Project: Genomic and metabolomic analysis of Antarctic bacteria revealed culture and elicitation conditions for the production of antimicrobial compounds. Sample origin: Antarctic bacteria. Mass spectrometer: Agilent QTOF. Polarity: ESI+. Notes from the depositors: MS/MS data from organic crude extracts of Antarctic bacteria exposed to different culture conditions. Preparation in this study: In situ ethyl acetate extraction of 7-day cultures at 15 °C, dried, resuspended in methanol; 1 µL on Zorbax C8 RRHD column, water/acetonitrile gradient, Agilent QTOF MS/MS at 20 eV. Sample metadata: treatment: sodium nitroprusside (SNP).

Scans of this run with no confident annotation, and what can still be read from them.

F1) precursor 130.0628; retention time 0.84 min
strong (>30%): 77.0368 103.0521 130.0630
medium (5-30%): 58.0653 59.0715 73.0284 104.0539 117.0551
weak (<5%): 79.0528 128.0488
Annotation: Mass differences fit HCN to 103.0521. Fragments with one fitting formula: 73.0284 C3H5O2+, 58.0653 C3H8N+. Formula: undetermined. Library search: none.

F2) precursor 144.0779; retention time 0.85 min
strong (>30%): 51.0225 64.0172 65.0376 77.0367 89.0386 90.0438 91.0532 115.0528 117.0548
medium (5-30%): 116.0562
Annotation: Formula: undetermined. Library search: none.

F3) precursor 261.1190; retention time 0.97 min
strong (>30%): 261.1219 [C14H17N2O3+ precursor]
medium (5-30%): 70.0647 [C4H8N+] 136.0749 [C8H10NO+] 155.0794 [C7H11N2O2+]
weak (<5%): 94.0620 98.0636 137.0778 186.9706 198.0523 [C12H8NO2+ loss of C2H9NO] 233.1262 [C13H17N2O2+ loss of CO]
Annotation: Tentatively cyclo(tyrosyl-prolyl), O=C1NC(Cc2ccc(O)cc2)C(=O)N2CCCC12 or a related isomer (C14H16N2O3, [M+H]+). (p = 0.63).
Chance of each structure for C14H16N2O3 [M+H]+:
cyclo(tyrosyl-prolyl), O=C1NC(Cc2ccc(O)cc2)C(=O)N2CCCC12, p=0.63
not listed, p=0.37

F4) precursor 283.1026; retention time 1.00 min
strong (>30%): 167.0589 207.0904 211.0868 [C13H11N2O+ loss of CH5NaO2] 235.0859 239.0798
medium (5-30%): 168.0619 206.0810 [C11H12NO3+ loss of C3H4NNa] 240.0828 247.0917 267.1146
Annotation: Tentative composition C14H16N2NaO3+. This ion alone may not settle the call. (p = 0.71)

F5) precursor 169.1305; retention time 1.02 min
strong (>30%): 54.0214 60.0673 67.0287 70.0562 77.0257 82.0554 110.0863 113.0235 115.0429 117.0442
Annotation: Formula: undetermined. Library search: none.

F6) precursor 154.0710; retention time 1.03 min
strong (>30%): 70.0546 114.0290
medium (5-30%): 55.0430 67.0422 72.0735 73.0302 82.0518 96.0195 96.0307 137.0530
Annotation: Formula: undetermined. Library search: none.

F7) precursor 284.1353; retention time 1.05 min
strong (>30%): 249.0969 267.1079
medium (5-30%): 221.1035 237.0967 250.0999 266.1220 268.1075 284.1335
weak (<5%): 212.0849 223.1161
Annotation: Tentative composition C16H18N3O2+. A better scan would help confirm this.

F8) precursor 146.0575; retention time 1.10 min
strong (>30%): 51.0213 53.0018 [C3HO+ loss of C4H8NNa] 65.0376 [C5H5+ loss of C2H4NNaO] 77.0366 91.0517 92.0539 103.0511
medium (5-30%): 78.0382 117.0530 118.0631 [C6H9NNa+ loss of CO]
Annotation: Tentative composition C7H9NNaO+. (p = 0.54)

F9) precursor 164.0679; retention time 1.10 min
strong (>30%): 75.0181 95.0343 96.0383 120.0415 [C5H7NNaO+ loss of C2H4O]
medium (5-30%): 87.0178 90.0315 [C4H5NNa+ loss of C3H6O2] 91.0508 94.0643 [C6H8N+ loss of CH3NaO2] 108.0770 [C5H11NNa+ loss of C2O2] 113.0382
Annotation: Tentative composition C7H11NNaO2+. This ion alone may not settle the call. (p = 0.63)

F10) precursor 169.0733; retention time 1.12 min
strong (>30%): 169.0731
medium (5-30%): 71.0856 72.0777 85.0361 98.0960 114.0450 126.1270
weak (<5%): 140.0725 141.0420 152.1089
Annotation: Tentative composition C9H10N2Na+. This ion alone may not settle the call.

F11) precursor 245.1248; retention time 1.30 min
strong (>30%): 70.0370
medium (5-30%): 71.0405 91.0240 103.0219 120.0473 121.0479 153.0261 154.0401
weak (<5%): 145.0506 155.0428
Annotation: Tentative composition C14H17N2O2+. A better scan would help confirm this. Much of the strong signal is not assigned to this ion.

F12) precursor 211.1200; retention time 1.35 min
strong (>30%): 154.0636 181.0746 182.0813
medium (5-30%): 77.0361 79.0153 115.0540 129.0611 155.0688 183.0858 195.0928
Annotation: The ion is C14H15N2+. A better scan would help confirm this. Much of the strong signal is not assigned to this ion.

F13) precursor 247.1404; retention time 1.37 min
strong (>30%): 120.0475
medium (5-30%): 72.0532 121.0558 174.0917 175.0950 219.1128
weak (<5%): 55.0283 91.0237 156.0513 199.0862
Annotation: Tentative composition C14H19N2O2+. A better scan would help confirm this. Much of the strong signal is not assigned to this ion.

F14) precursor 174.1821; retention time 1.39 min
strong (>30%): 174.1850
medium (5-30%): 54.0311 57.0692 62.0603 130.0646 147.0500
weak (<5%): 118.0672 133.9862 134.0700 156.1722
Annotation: Mass differences fit H2O to 156.1722. Formula: undetermined. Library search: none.

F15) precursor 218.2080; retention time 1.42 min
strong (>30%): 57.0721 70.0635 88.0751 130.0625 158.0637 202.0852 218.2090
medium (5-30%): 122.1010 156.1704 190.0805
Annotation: Formula: undetermined. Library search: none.

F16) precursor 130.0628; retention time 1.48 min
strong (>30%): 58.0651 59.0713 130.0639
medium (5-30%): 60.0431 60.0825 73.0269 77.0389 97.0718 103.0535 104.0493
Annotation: Fragments with one fitting formula: 77.0389 C6H5+, 73.0269 C3H5O2+, 58.0651 C3H8N+. Formula: undetermined. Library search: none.

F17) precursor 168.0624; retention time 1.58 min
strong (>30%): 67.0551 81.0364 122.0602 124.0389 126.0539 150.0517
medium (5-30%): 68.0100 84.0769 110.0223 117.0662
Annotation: Tentative composition C6H11NNaO3+. A better scan would help confirm this.

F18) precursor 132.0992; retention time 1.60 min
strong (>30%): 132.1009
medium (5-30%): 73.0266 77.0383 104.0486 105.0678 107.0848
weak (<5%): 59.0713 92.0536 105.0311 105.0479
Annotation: Mass differences fit C3H9N to 73.0266. Fragments with one fitting formula: 73.0266 C3H5O2+. Formula: undetermined. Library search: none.

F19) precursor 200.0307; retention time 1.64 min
strong (>30%): 89.0371 128.0484 154.0259 [C8H5NNaO+ loss of CH2O2] 172.0390 173.0413
medium (5-30%): 77.0368 105.0326 [C7H5O+ loss of C2H2NNaO2] 116.0486 [C8H6N+ loss of CHNaO3] 144.0451 200.0347
Annotation: Tentative composition C9H7NNaO3+. (p = 0.52)

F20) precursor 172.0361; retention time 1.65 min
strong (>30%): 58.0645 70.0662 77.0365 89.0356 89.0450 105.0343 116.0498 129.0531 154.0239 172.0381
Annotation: Tentative composition C8H7NNaO2+. May be an in-source fragment.

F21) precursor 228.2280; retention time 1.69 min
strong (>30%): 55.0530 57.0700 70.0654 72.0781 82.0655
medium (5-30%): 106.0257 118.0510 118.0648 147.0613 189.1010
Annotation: Formula: undetermined. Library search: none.

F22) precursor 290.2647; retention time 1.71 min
strong (>30%): 88.0768 [C4H10NO+] 228.2324 [C14H30NO+ loss of C2H6O2]
medium (5-30%): 70.0647 [C4H8N+] 102.0931 229.2346
weak (<5%): 57.0691 83.0840 [C6H11+] 150.1157 221.1813 273.2570
Annotation: Tentatively 2-[decyl-[2-(2-hydroxyethoxy)ethyl]amino]ethanol, CCCCCCCCCCN(CCO)CCOCCO or a related isomer (C16H35NO3, [M+H]+). (p = 0.65).
Chance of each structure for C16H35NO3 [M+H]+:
2-[decyl-[2-(2-hydroxyethoxy)ethyl]amino]ethanol, CCCCCCCCCCN(CCO)CCOCCO, p=0.65
not listed, p=0.35

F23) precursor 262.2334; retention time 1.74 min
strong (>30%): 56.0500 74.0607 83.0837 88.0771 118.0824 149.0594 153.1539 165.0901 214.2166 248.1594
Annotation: Fragments with one fitting formula: 56.0500 C3H6N+. Formula: undetermined. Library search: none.

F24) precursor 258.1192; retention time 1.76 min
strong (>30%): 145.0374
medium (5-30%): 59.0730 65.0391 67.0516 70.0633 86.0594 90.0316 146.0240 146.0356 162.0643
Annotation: Fragments with one fitting formula: 86.0594 C4H8NO+, 70.0633 C4H8N+, 65.0391 C5H5+. Often a marker: 70.0633 (proline immonium); isomers are possible. Formula: undetermined. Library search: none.

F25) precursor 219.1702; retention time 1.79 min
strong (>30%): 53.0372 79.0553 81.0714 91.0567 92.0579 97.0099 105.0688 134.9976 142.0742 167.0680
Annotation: Formula: undetermined. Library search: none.

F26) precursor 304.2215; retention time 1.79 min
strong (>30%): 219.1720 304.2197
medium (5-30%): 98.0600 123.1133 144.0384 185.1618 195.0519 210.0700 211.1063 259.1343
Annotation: Formula: undetermined. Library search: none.

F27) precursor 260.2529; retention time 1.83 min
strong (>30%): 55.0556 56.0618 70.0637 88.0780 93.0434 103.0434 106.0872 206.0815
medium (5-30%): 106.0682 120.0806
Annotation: Fragments with one fitting formula: 55.0556 C4H7+. Formula: undetermined. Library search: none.

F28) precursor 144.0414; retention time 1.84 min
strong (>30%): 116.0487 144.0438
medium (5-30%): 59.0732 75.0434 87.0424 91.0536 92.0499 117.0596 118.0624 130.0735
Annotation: Fragments with one fitting formula: 92.0499 C6H6N+, 87.0424 C4H7O2+, 75.0434 C3H7O2+. Formula: undetermined. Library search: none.

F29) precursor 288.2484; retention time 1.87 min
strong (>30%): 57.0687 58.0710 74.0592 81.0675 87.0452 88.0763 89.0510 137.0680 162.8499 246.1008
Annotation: Fragments with one fitting formula: 88.0763 C4H10NO+, 87.0452 C4H7O2+, 74.0592 C3H8NO+, 57.0687 C4H9+. Formula: undetermined. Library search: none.

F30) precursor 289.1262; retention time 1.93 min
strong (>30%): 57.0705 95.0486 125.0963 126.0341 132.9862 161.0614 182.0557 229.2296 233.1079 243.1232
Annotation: Fragments with one fitting formula: 57.0705 C4H9+. Formula: undetermined. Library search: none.
